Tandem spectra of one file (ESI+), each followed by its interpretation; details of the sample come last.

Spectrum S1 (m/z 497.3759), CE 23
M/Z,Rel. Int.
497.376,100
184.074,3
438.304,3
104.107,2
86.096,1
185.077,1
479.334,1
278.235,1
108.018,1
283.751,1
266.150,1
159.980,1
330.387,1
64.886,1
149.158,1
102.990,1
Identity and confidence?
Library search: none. No formula scored well. The spectrum may be mixed. RT 4.9 min.

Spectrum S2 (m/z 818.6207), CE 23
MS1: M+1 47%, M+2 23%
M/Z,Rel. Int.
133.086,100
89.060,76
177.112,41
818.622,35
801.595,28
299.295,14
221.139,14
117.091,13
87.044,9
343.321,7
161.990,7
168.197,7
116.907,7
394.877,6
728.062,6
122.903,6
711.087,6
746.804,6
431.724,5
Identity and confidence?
Likely formula C41H84O14 ([M+NH4]+, ion C41H88NO14+). Estimated probability 0.80. RT 5.1 min.
Possible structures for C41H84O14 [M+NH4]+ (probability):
CCCCCCCCCCCCCCCOCCOCCOCCOCCOCCOCCOCCOCCOCCOCCOCCOCCOCCO, p=50%
other, p=50%
Fragment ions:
87.044 C4H7O2+
89.060 C4H9O2+
117.091 C6H13O2+
133.086 C6H13O3+
177.112 C8H17O4+
221.139 C10H21O5+
299.295 C19H39O2+
343.321 C21H43O3+
818.622 precursor

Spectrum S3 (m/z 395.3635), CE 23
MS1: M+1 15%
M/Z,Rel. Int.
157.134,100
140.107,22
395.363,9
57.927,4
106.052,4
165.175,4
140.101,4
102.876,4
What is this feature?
Best ion formula, uncertain: C24H47N2O2+. This scan alone may not settle the call. Estimated probability 0.86. RT 5.0 min.
Fragment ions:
140.107 C8H14NO+
157.134 C8H17N2O+
395.363 precursor

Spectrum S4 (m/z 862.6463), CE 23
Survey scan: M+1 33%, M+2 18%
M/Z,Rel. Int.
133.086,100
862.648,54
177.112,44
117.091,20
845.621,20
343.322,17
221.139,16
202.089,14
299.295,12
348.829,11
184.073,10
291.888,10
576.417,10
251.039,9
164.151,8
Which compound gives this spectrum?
Best ion formula, uncertain: C43H92NO15+. Class: Organooxygen compounds. Estimated probability 0.64. RT 5.0 min.
Possible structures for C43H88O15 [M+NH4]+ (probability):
CCCCCCCCCCCCCCCOCCOCCOCCOCCOCCOCCOCCOCCOCCOCCOCCOCCOCCOCCO, p=21%
other, p=79%
Fragment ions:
117.091 C6H13O2+
133.086 C6H13O3+
177.112 C8H17O4+
184.073 C9H12O4+•
221.139 C10H21O5+
251.039 C8H11O9+
299.295 C19H39O2+
845.621 C43H89O15+ loss of NH3
862.648 precursor

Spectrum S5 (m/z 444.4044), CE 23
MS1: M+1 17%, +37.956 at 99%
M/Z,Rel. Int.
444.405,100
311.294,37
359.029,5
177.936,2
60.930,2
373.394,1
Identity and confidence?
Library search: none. Formula candidates: C26H54NO4+ 0.42. RT 4.9 min.

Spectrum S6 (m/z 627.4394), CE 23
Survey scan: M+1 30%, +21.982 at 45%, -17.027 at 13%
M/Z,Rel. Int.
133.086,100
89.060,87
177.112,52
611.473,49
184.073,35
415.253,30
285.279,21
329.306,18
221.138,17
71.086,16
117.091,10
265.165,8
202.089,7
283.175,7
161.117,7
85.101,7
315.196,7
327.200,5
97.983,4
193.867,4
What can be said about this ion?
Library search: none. No formula scored well. RT 5.0 min.

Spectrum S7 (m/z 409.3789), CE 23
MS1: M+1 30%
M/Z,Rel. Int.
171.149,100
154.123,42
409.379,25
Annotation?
Best ion formula, uncertain: C25H49N2O2+. Estimated probability 0.68. RT 5.1 min.
Fragment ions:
154.123 C9H16NO+
171.149 C9H19N2O+
409.379 precursor

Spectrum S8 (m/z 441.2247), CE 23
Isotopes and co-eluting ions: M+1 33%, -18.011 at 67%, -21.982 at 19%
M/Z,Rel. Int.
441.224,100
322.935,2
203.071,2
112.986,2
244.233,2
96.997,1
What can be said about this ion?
Best ion formula, uncertain: C24H34NaO6+. RT 4.9 min.

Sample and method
Source: Homo sapiens
Instrument: Thermo Orbitrap Exploris 240
This injection: material: cultured fibroblast cells; treatment: mock infection; strain: HFF-hTERT fibroblasts; time: 24 hours post infection; chromatography: Reversed phase; Phenomenex Kinetex C18 (100 x 2.1mm,2.6um); infection status: Uninfected
Project: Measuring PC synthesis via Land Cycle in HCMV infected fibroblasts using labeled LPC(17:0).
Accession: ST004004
